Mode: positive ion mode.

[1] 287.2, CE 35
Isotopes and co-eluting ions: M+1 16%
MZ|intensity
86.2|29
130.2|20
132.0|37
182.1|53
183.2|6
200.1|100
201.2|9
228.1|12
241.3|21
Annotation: Tentative composition C15H31N2O3+. This spectrum alone may not be enough to confirm it. tR 20.7 min.

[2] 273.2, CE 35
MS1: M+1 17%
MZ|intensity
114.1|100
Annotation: Tentative composition C14H29N2O3+. This spectrum alone may not be enough to confirm it. tR 20.7 min.

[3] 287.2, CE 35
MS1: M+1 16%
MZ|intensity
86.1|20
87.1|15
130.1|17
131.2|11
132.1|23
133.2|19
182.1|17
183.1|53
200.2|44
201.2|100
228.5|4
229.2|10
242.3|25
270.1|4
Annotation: Tentative composition C15H31N2O3+. This spectrum alone may not be enough to confirm it. tR 20.8 min.

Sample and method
Listed for the study as a whole: Physcomitrium patens, blank sample
Mass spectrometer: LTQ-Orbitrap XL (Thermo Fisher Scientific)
This injection: organism: Physcomitrium patens; tissue: gametophore; treatment: control; strain: Gransden
Title: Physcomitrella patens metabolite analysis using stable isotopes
